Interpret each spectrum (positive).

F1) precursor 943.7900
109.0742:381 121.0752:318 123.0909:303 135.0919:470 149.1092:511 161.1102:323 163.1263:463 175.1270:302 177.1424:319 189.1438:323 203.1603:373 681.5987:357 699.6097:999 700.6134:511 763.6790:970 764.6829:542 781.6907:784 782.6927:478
By mass alone: 135.0919 C8H11N2+, 123.0909 C7H11N2+, 121.0752 C7H9N2+. No confident formula. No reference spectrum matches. Retention 258 s.

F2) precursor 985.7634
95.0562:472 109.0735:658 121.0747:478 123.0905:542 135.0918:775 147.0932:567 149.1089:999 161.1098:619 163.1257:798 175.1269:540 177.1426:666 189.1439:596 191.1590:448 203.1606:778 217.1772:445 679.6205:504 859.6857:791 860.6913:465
By mass alone: 135.0918 C8H11N2+. No confident formula. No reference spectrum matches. Retention 307 s.

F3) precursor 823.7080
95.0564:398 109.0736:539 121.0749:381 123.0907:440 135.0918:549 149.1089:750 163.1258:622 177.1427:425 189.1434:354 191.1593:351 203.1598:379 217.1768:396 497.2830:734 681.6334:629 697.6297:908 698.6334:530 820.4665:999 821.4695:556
By mass alone: 135.0918 C8H11N2+. No confident formula. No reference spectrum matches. Retention 315 s.

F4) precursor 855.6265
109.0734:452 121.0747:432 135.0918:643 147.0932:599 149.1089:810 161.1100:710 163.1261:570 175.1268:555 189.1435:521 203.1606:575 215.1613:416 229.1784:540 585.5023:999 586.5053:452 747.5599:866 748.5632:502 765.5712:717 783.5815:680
By mass alone: 135.0918 C8H11N2+. No confident formula. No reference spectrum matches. Retention 284 s.

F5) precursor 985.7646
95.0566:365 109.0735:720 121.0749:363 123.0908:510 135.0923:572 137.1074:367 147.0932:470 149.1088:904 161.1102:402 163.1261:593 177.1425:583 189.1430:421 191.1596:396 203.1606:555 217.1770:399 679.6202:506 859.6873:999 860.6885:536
By mass alone: 137.1074 C8H13N2+, 123.0908 C7H11N2+. No confident formula. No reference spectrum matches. Retention 316 s.

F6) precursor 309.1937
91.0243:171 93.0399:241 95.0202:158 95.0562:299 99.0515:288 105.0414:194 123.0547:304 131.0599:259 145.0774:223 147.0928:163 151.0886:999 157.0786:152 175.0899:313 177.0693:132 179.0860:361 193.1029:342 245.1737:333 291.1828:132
Precursor loses H2O to 291.1828. By mass alone: 131.0599 C8H7N2+. No confident formula. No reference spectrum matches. Retention 278 s.

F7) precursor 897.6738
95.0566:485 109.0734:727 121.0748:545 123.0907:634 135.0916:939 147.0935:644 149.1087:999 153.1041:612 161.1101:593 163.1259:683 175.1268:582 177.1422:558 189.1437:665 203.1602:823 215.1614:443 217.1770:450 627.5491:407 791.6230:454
By mass alone: 135.0916 C8H11N2+. No confident formula. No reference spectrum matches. Retention 316 s.

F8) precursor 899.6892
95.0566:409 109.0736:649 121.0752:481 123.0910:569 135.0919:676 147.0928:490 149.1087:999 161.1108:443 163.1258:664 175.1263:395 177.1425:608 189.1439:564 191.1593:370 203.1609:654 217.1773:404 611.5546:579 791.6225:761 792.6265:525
By mass alone: 135.0919 C8H11N2+, 123.0910 C7H11N2+, 121.0752 C7H9N2+. No confident formula. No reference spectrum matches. Retention 318 s.

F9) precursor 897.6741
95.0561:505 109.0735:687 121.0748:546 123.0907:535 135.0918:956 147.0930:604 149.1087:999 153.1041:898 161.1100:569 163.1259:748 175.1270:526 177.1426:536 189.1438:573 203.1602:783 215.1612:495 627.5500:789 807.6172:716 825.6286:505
By mass alone: 135.0918 C8H11N2+. No confident formula. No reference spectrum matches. Retention 314 s.

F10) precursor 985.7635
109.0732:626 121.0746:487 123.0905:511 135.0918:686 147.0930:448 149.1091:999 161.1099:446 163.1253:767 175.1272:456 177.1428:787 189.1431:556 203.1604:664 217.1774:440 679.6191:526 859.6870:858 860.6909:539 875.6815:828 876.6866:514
By mass alone: 135.0918 C8H11N2+. No confident formula. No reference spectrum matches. Retention 318 s.

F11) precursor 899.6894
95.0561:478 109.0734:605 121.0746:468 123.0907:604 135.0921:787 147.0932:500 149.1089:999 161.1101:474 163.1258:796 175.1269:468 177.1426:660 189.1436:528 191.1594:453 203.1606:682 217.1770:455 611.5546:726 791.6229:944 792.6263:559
By mass alone: 135.0921 C8H11N2+. No confident formula. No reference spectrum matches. Retention 303 s.

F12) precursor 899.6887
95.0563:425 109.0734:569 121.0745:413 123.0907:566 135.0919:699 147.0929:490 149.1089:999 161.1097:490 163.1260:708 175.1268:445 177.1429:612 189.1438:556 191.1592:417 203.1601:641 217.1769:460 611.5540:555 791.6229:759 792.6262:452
By mass alone: 135.0919 C8H11N2+. No confident formula. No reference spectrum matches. Retention 304 s.

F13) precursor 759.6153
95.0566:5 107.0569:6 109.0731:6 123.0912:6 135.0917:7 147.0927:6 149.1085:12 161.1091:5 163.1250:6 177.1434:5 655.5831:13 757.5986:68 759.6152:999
By mass alone: 135.0917 C8H11N2+, 123.0912 C7H11N2+. No confident formula. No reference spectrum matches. Retention 324 s.

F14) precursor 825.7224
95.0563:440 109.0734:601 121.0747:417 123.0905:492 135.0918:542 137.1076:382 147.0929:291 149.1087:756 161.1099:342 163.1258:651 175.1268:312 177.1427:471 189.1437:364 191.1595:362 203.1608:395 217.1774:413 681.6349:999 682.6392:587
By mass alone: 137.1076 C8H13N2+, 135.0918 C8H11N2+. No confident formula. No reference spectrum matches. Retention 307 s.

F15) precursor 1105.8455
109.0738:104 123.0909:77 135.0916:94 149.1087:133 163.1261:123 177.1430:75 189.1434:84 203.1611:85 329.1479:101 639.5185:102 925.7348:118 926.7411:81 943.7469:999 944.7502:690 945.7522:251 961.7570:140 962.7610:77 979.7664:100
By mass alone: 135.0916 C8H11N2+, 123.0909 C7H11N2+. No confident formula. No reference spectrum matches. Retention 259 s.

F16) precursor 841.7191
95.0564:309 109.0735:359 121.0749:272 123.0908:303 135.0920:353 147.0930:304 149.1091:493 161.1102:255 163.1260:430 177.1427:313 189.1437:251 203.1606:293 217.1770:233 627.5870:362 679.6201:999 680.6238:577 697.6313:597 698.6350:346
By mass alone: 135.0920 C8H11N2+, 123.0908 C7H11N2+. No confident formula. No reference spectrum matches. Retention 271 s.

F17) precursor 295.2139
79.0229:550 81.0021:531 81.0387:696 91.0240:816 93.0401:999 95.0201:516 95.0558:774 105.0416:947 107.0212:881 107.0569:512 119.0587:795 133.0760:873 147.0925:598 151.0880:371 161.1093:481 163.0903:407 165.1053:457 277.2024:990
Precursor loses H2O to 277.2024. By mass alone: 133.0760 C8H9N2+. No confident formula. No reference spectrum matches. Retention 313 s.

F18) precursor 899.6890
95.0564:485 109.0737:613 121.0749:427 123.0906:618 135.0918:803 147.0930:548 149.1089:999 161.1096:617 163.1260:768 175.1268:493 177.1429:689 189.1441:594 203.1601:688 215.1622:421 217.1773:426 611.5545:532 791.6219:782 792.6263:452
By mass alone: 135.0918 C8H11N2+. No confident formula. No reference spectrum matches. Retention 307 s.

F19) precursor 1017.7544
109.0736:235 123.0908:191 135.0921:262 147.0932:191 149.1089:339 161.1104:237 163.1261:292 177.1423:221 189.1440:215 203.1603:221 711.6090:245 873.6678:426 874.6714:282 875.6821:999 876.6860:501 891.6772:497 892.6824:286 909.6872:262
By mass alone: 135.0921 C8H11N2+. No confident formula. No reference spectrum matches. Retention 257 s.

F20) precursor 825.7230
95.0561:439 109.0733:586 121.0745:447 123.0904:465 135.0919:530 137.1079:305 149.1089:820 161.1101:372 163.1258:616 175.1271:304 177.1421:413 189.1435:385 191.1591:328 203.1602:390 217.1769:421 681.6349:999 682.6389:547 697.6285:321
By mass alone: 137.1079 C8H13N2+, 135.0919 C8H11N2+. No confident formula. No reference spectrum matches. Retention 309 s.

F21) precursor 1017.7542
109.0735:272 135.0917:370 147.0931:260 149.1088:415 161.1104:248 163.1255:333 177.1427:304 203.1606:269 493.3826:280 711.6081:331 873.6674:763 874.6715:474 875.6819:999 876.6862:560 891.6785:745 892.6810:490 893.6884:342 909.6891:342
By mass alone: 135.0917 C8H11N2+. No confident formula. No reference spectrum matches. Retention 260 s.

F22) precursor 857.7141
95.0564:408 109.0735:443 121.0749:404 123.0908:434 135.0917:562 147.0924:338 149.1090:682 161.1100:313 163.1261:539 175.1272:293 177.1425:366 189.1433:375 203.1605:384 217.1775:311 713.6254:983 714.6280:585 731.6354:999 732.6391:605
By mass alone: 135.0917 C8H11N2+. No confident formula. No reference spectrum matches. Retention 276 s.

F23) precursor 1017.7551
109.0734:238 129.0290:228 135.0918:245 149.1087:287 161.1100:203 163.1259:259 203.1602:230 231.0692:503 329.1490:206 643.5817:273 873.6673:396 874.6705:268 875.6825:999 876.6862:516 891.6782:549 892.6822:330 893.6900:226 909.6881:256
By mass alone: 135.0918 C8H11N2+. No confident formula. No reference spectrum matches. Retention 261 s.

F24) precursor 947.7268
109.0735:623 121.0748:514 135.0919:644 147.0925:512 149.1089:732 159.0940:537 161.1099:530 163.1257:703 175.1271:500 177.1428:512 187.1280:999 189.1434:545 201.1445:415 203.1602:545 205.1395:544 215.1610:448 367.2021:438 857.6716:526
By mass alone: 135.0919 C8H11N2+. No confident formula. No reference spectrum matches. Retention 320 s.

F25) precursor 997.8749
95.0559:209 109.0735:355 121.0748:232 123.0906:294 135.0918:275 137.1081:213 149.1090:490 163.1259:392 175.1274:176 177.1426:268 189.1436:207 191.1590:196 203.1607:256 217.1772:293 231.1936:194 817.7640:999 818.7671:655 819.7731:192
By mass alone: 137.1081 C8H13N2+, 135.0918 C8H11N2+. No confident formula. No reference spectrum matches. Retention 300 s.

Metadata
Sample origin: Gymnopilus ventricosus
Acquired on: impact HD
Study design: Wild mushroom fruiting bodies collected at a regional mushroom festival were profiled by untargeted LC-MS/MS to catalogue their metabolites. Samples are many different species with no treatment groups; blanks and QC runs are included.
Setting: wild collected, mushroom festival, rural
Extract: methanol
Material: mushroom fruiting body tissue
Project: Mount Pisgah Mushrooms 2019 Samples
MassIVE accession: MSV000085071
